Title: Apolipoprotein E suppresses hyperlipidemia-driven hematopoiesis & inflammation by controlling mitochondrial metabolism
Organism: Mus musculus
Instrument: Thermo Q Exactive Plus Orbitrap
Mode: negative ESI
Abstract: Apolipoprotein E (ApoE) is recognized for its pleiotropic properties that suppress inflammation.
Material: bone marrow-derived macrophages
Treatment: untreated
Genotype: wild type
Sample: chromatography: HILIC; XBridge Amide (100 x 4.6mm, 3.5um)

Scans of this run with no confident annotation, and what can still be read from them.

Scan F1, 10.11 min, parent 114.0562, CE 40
71.050 412 = C4H7O- (loss of HNCO)
75.972 351
114.056 10000 = C5H8NO2- (precursor)
Ion formula C5H8NO2-; adduct and structure open. A better scan would help confirm this. Estimated probability 0.95.

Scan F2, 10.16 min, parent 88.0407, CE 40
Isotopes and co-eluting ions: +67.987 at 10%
59.014 57 = C2H3O2- (loss of CH3N)
71.014 80 = C3H3O2- (loss of NH3)
88.041 10000 = C3H6NO2- (precursor)
Tentatively Alanine, CC(N)C(=O)O or a related isomer (C3H7NO2, [M-H]-). Estimated probability 0.53.
Structure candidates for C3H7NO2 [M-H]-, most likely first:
Alanine, CC(N)C(=O)O, p=0.21
beta-Alanine, NCCC(=O)O, p=0.06
something else, p=0.73

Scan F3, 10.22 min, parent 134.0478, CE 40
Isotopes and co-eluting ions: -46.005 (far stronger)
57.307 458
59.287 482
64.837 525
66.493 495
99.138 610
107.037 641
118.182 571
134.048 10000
Ion formula C5H4N5-; adduct and structure open.

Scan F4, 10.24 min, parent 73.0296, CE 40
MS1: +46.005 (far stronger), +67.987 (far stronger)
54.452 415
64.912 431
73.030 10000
Ion formula C3H5O2-; adduct and structure open. May be an in-source fragment.

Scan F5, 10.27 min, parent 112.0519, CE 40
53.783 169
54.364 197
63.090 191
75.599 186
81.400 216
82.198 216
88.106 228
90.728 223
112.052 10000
Ion formula probably C4H6N3O-. A better scan would help confirm this.

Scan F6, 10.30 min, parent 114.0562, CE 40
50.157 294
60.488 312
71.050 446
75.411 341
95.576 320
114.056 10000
Ion formula C5H8NO2-; adduct and structure open. A better scan would help confirm this.

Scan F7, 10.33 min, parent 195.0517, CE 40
59.014 10000 = C2H3O2-
75.009 6992 = C2H3O3-
85.030 783 = C4H5O2-
87.009 793 = C3H3O3-
89.025 1001 = C3H5O3-
95.106 654
99.009 1870 = C4H3O3- (loss of C2H8O4)
129.020 4136 = C5H5O4- (loss of CH6O3)
166.825 673
195.052 4697 = C6H11O7- (precursor)
[M-H]- of C6H12O7; probably Gluconic acid, O=C(O)C(O)C(O)C(O)C(O)CO or a near isomer. Class: Organooxygen compounds. Estimated probability 0.75.
Structure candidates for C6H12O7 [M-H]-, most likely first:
Gluconic acid, O=C(O)C(O)C(O)C(O)C(O)CO, p=0.75
1-(dioxiran-3-yl)pentane-1,2,3,4,5-pentol, OCC(O)C(O)C(O)C(O)C1OO1, p=0.04
2,3,4,4,6-pentahydroxyhexanoic acid, O=C(O)C(O)C(O)C(O)(O)CCO, p=0.04
something else, p=0.17

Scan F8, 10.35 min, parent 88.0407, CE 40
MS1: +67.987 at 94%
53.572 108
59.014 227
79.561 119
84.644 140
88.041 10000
Ion formula C3H6NO2-; adduct and structure open. A better scan would help confirm this.
